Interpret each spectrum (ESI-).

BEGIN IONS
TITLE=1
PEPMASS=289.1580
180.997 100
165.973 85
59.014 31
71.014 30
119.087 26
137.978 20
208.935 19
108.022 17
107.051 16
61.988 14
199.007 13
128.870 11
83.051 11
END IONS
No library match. No confident formula. Fragments with one fitting formula: 119.087 C9H11-, 107.051 C7H7O-, 83.051 C5H7O-, 71.014 C3H3O2-, 59.014 C2H3O2-. Collision energy 27.5.

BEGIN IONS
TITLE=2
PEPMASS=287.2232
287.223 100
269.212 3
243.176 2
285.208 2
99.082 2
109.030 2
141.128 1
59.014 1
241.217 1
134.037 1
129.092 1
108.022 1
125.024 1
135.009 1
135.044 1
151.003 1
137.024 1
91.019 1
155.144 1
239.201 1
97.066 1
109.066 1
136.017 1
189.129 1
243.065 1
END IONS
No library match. No confident formula. Neutral losses: H2O to 269.212, CH2O2 to 241.217. Fragments with one fitting formula: 155.144 C10H19O-, 141.128 C9H17O-, 129.092 C7H13O2-, 99.082 C6H11O-, 97.066 C6H9O-, 59.014 C2H3O2-. Collision energy 27.5.

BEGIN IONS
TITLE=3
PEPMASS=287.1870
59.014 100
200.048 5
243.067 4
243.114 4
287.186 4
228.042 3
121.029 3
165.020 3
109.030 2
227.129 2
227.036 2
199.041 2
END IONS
Likely formula C15H28O5 ([M-H]-, ion C15H27O5-). Estimated probability 0.71. Collision energy 27.5.
Assigned peaks: 287.186 = C15H27O5- precursor; 59.014 = C2H3O2-

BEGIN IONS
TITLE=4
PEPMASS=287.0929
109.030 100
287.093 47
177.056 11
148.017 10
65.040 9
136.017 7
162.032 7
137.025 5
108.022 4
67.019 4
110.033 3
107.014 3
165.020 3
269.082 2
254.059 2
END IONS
[M-H]- of C16H16O5; a weak lead is 2',4',alpha-Trihydroxy-4-methoxydihydrochalcone, COc1ccc(CC(O)C(=O)c2ccc(O)cc2O)cc1 or something close to it. Estimated probability 0.52. Collision energy 27.5.
Candidates for C16H16O5 [M-H]-, with the chance of each: 2',4',alpha-Trihydroxy-4-methoxydihydrochalcone, COc1ccc(CC(O)C(=O)c2ccc(O)cc2O)cc1 (0.40); other (0.60)
Assigned peaks: 287.093 = C16H15O5- precursor; 177.056 = C10H9O3-; 137.025 = C7H5O3-; 109.030 = C6H5O2-; 65.040 = C5H5-

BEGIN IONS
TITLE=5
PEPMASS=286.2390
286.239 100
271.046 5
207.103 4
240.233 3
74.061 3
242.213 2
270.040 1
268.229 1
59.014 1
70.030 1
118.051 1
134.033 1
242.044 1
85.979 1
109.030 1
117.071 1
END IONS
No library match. No confident formula. Neutral losses: H2O to 268.229, CH2O2 to 240.233. Fragments with one fitting formula: 118.051 C4H8NO3-, 74.061 C3H8NO-, 70.030 C3H4NO-, 59.014 C2H3O2-. Collision energy 27.5.

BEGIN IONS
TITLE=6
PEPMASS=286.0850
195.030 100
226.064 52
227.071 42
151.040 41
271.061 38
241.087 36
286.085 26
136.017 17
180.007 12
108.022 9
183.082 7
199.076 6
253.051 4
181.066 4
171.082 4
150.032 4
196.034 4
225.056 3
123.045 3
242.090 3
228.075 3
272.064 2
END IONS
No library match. Formula candidates: C12H17NO5P- (score 0.66, explains 90%). Top candidate: [M-H]- of C12H18NO5P. Assuming C12H17NO5P-: main product ions: 226.064 C10H13NO3P-, 180.007 C4H7NO5P-, 136.017 C3H7NO3P-. Neutral losses: C2H4O2 to 226.064. Collision energy 27.5.

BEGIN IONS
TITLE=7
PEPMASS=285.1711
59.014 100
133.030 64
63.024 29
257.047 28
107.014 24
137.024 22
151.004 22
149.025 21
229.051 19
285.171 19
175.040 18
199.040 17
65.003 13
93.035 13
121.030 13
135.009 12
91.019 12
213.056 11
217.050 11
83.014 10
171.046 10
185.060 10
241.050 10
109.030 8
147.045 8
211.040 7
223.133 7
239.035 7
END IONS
Best ion formula, uncertain: C15H25O5-. Estimated probability 0.83. Collision energy 27.5.
Assigned peaks: 285.171 = C15H25O5- precursor; 149.025 = C8H5O3-; 147.045 = C9H7O2-; 137.024 = C7H5O3-; 133.030 = C8H5O2-; 121.030 = C7H5O2-; 109.030 = C6H5O2-; 93.035 = C6H5O-; 83.014 = C4H3O2-; 65.003 = C4HO-; 63.024 = C5H3-; 59.014 = C2H3O2-

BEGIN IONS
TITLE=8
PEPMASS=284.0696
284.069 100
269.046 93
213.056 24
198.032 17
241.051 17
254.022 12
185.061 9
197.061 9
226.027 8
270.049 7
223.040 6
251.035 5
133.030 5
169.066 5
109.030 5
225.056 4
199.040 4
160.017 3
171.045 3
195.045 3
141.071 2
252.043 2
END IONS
Best ion formula, uncertain: C13H15ClNO4-. Estimated probability 0.57. Collision energy 27.5.
Assigned peaks: 284.069 = C13H15ClNO4- precursor; 269.046 = C12H12ClNO4-•; 254.022 = C11H9ClNO4-; 241.051 = C11H12ClNO3-•; 226.027 = C10H9ClNO3-; 213.056 = C10H12ClNO2-•; 198.032 = C9H9ClNO2-; 197.061 = C13H9O2-; 185.061 = C12H9O2-; 169.066 = C12H9O-; 133.030 = C8H5O2-; 109.030 = C6H5O2-

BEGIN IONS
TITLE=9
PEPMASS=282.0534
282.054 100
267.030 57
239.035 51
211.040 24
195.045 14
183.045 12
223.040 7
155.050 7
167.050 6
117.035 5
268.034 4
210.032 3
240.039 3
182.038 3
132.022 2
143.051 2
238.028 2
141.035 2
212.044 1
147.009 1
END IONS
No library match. Formula candidates: C12H13NO5P- (score 0.37, explains 89%). Collision energy 27.5.

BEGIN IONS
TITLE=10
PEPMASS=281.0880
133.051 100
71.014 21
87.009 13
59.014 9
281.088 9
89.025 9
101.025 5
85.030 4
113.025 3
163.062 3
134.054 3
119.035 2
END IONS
Likely formula C10H18O9 ([M-H]-, ion C10H17O9-). Estimated probability 0.79. Collision energy 27.5.
Assigned peaks: 281.088 = C10H17O9- precursor; 133.051 = C5H9O4-; 101.025 = C4H5O3-; 89.025 = C3H5O3-; 87.009 = C3H3O3-; 71.014 = C3H3O2-; 59.014 = C2H3O2-

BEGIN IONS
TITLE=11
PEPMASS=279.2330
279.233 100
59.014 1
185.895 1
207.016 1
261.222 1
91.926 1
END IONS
Likely formula C18H32O2 ([M-H]-, ion C18H31O2-). Collision energy 27.5.

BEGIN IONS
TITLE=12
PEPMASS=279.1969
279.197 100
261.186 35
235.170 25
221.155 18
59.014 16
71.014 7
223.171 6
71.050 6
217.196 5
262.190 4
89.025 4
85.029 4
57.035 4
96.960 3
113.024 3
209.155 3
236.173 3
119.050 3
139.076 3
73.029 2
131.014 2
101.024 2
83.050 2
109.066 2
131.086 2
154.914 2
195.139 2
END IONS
Tentatively the lipid FA 17:3;O (C17H28O3, [M-H]-). Estimated probability 0.59. Collision energy 27.5.
Assigned peaks: 279.197 = C17H27O3- precursor; 261.186 = C17H25O2-; 235.170 = C15H23O2-; 223.171 = C14H23O2-; 221.155 = C14H21O2-; 217.196 = C16H25-; 209.155 = C13H21O2-; 195.139 = C12H19O2-; 139.076 = C8H11O2-; 131.086 = C10H11-; 119.050 = C8H7O-; 113.024 = C5H5O3-; 109.066 = C7H9O-; 101.024 = C4H5O3-; 89.025 = C3H5O3-; 85.029 = C4H5O2-; 83.050 = C5H7O-; 73.029 = C3H5O2-; 71.050 = C4H7O-; 71.014 = C3H3O2-; 59.014 = C2H3O2-; 57.035 = C3H5O-

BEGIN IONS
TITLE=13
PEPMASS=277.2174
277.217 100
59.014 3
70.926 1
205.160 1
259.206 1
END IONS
Likely formula C18H30O2 ([M-H]-, ion C18H29O2-). Class: Fatty Acyls. Estimated probability 0.97. Collision energy 27.5.
Assigned peaks: 277.217 = C18H29O2- precursor; 259.206 = C18H27O-; 205.160 = C14H21O-; 59.014 = C2H3O2-

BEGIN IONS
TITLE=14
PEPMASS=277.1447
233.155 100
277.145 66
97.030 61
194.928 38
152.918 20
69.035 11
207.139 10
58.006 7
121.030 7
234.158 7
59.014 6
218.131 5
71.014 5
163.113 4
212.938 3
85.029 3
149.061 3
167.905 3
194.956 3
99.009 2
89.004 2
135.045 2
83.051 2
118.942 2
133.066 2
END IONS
Likely formula C16H22O4 ([M-H]-, ion C16H21O4-). Estimated probability 0.84. Collision energy 27.5.
Assigned peaks: 277.145 = C16H21O4- precursor; 233.155 = C15H21O2-; 207.139 = C13H19O2-; 121.030 = C7H5O2-; 97.030 = C5H5O2-; 71.014 = C3H3O2-; 69.035 = C4H5O-; 59.014 = C2H3O2-

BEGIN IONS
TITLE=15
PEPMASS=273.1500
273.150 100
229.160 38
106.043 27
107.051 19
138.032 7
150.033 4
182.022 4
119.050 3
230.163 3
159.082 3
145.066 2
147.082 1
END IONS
[M-H]- of C17H22O3; a weak lead is 3-geranyl-4-hydroxybenzoate, CC(C)=CCCC(C)=CCc1cc(C(=O)O)ccc1O or something close to it. Class: Prenol lipids. Estimated probability 0.51. Collision energy 27.5.
Candidates for C17H22O3 [M-H]-, with the chance of each: 3-geranyl-4-hydroxybenzoate, CC(C)=CCCC(C)=CCc1cc(C(=O)O)ccc1O (0.10); 3-[(2E)-3,7-dimethylocta-2,6-dienyl]-2-hydroxybenzoic acid, CC(C)=CCCC(C)=CCc1cccc(C(=O)O)c1O (0.07); other (0.83)
Assigned peaks: 273.150 = C17H21O3- precursor; 229.160 = C16H21O-; 159.082 = C11H11O-; 145.066 = C10H9O-; 138.032 = C7H6O3-•; 119.050 = C8H7O-; 107.051 = C7H7O-; 106.043 = C7H6O-•

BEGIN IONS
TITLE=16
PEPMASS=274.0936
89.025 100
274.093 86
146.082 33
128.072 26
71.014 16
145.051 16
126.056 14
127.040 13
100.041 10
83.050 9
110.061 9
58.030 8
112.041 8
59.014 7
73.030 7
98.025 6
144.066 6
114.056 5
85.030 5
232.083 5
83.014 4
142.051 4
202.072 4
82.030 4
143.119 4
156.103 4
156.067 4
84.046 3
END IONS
[M-H]- of C11H17NO7; best candidate, uncertain: CC(O)=NC1C2OCC(O2)C(O)C1OC(C)C(=O)O. Estimated probability 0.62. Collision energy 27.5.
Candidates for C11H17NO7 [M-H]-, with the chance of each: CC(O)=NC1C2OCC(O2)C(O)C1OC(C)C(=O)O (0.62); C=CC(=O)N(C(C)=O)C1C(O)OC(CO)C(O)C1O (0.05); CC(=O)NC1C2COC(O2)C(O)C1OC(C)C(=O)O (0.04); other (0.29)
Assigned peaks: 274.093 = C11H16NO7- precursor; 232.083 = C9H14NO6-; 202.072 = C8H12NO5-; 146.082 = C6H12NO3-; 145.051 = C6H9O4-; 144.066 = C6H10NO3-; 142.051 = C6H8NO3-; 128.072 = C6H10NO2-; 127.040 = C6H7O3-; 126.056 = C6H8NO2-; 114.056 = C5H8NO2-; 112.041 = C5H6NO2-; 110.061 = C6H8NO-; 100.041 = C4H6NO2-; 98.025 = C4H4NO2-; 89.025 = C3H5O3-; 85.030 = C4H5O2-; 83.050 = C5H7O-; 83.014 = C4H3O2-; 82.030 = C4H4NO-; 73.030 = C3H5O2-; 71.014 = C3H3O2-; 59.014 = C2H3O2-; 58.030 = C2H4NO-

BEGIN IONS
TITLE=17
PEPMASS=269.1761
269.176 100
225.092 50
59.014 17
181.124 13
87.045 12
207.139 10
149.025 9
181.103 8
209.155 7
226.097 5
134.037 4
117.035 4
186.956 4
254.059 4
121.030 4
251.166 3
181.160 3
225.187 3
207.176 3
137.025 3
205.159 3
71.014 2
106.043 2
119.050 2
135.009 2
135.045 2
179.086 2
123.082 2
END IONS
Composition C15H25O4-; not identified further. Estimated probability 0.94. Collision energy 27.5.
Assigned peaks: 269.176 = C15H25O4- precursor; 251.166 = C15H23O3-; 225.187 = C14H25O2-; 209.155 = C13H21O2-; 207.176 = C14H23O-; 207.139 = C13H19O2-; 205.159 = C14H21O-; 181.160 = C12H21O-; 181.124 = C11H17O2-; 181.103 = C14H13-; 137.025 = C7H5O3-; 121.030 = C7H5O2-; 117.035 = C8H5O-; 87.045 = C4H7O2-; 71.014 = C3H3O2-; 59.014 = C2H3O2-

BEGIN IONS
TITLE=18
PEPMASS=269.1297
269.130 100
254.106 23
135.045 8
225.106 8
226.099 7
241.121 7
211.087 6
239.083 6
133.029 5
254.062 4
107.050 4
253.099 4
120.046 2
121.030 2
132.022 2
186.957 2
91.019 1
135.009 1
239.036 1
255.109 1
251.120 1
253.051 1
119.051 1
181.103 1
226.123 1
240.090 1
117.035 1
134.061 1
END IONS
Best ion formula, uncertain: C16H17N2O2-. Estimated probability 0.88. Collision energy 27.5.
Assigned peaks: 269.130 = C16H17N2O2- precursor; 254.106 = C15H14N2O2-•; 253.099 = C15H13N2O2-; 239.083 = C14H11N2O2-; 226.099 = C15H14O2-•; 211.087 = C13H11N2O-; 135.045 = C8H7O2-; 133.029 = C8H5O2-; 121.030 = C7H5O2-; 120.046 = C7H6NO-; 119.051 = C8H7O-; 107.050 = C7H7O-

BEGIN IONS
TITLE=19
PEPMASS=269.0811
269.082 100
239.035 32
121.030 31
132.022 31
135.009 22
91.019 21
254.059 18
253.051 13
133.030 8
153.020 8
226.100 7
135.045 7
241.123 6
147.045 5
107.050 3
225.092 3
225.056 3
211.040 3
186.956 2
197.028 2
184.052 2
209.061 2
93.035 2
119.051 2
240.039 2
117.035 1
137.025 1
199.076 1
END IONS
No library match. Formula candidates: C11H14ClN4O2- (score 0.52, explains 82%). Assuming C11H14ClN4O2-: main product ions: 253.051 C10H10ClN4O2-, 239.035 C9H8ClN4O2-, 225.092 C10H14ClN4-, 225.056 C9H10ClN4O-, 199.076 C8H12ClN4-, 133.030 C8H5O2-, 132.022 C5H7ClNO-, 119.051 C8H7O-, 117.035 C8H5O-, 107.050 C7H7O-, 93.035 C6H5O-. Collision energy 27.5.

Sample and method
Source given for the study: Amorpha fruticosa
Instrument: Q Exactive
Project: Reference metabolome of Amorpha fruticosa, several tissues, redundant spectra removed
